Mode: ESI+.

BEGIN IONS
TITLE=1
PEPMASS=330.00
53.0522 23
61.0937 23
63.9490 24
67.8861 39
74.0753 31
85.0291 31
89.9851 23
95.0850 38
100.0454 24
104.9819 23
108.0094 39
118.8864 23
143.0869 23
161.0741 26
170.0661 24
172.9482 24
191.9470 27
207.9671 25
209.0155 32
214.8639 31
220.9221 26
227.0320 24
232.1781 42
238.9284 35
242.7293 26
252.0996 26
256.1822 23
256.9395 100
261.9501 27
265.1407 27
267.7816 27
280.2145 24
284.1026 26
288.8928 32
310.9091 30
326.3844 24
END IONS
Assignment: No formula scored well. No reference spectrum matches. Retention 571 s. Energy setting: 15.

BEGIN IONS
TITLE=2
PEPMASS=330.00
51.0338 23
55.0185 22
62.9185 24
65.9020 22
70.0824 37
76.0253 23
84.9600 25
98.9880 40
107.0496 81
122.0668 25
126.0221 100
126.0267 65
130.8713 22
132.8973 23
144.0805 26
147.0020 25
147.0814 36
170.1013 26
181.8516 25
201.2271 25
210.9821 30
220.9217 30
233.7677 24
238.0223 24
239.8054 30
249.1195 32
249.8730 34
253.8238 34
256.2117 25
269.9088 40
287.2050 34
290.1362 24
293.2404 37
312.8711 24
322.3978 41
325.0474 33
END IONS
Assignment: No formula scored well. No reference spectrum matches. Retention 581 s. Energy setting: 15.

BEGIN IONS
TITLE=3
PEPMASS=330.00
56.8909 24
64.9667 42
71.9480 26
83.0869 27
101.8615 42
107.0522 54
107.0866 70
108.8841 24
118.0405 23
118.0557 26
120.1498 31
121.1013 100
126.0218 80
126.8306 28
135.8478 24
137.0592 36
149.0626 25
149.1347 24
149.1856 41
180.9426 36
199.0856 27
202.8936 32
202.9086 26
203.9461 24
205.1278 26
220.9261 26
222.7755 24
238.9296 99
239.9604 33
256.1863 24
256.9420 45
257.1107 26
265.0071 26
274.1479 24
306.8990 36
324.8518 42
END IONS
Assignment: No formula scored well. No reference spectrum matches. Retention 585 s. Energy setting: 15.

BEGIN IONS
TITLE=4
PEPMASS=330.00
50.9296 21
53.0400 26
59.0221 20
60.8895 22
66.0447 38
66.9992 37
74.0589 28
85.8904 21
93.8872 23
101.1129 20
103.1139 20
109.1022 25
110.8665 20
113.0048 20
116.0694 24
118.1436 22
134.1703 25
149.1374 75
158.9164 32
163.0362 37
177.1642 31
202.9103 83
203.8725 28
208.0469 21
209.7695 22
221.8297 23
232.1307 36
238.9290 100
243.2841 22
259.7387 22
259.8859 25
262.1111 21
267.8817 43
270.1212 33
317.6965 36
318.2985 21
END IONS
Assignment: No formula scored well. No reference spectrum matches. Retention 587 s. Energy setting: 15.

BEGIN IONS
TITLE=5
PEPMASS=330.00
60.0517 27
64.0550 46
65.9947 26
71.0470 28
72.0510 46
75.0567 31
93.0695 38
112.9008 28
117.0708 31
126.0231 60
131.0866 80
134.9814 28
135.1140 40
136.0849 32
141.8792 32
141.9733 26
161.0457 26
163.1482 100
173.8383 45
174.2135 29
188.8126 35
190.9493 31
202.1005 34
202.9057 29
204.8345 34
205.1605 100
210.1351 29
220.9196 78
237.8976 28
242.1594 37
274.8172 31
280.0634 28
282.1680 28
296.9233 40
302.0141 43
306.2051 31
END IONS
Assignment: No formula scored well. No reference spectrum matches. Retention 602 s. Energy setting: 15.

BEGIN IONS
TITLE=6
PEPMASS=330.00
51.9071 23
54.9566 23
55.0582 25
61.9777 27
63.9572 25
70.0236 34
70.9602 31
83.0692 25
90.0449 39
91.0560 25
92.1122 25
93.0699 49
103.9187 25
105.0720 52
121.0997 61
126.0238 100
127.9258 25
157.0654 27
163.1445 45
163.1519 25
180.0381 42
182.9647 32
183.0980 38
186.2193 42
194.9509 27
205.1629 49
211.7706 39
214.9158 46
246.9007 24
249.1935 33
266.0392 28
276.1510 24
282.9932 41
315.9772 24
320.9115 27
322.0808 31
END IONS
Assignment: No formula scored well. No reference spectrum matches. Retention 604 s. Energy setting: 15.

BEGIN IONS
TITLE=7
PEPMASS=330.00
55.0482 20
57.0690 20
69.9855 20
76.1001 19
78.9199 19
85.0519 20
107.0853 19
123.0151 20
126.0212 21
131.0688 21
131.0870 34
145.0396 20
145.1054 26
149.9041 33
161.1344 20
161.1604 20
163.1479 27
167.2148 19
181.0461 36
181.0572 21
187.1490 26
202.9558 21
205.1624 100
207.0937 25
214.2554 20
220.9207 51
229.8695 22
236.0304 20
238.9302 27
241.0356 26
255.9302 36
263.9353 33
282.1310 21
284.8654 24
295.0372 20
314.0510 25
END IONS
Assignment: No formula scored well. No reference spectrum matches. Retention 606 s. Energy setting: 15.

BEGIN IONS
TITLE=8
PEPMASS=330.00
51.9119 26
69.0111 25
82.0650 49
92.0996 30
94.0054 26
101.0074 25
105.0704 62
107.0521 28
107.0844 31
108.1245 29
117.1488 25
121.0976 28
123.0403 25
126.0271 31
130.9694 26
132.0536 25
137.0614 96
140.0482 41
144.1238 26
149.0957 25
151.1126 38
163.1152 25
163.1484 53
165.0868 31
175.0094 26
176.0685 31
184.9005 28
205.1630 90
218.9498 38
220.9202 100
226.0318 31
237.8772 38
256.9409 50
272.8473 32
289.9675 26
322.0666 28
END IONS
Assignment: No formula scored well. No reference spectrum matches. Retention 608 s. Energy setting: 15.

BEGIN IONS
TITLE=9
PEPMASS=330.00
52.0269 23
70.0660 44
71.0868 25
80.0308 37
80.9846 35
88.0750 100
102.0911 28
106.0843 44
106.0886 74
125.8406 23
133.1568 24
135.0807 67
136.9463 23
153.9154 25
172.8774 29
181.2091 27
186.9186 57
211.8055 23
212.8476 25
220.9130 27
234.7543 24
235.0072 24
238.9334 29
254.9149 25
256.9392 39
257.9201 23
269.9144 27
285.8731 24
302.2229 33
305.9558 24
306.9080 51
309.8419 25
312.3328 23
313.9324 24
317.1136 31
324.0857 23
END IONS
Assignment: No formula scored well. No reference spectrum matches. Retention 657 s. Energy setting: 15.

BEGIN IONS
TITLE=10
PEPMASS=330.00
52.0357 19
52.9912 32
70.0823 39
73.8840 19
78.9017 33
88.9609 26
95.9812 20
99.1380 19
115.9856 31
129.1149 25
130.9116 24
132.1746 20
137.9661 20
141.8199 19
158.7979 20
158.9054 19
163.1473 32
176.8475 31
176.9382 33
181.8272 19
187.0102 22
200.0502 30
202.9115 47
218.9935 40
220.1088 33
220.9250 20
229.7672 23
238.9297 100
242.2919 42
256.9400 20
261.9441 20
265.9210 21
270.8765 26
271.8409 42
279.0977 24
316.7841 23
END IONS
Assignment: No formula scored well. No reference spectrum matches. Retention 884 s. Energy setting: 15.

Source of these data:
Acquired on: Waters SYNAPT G2-S
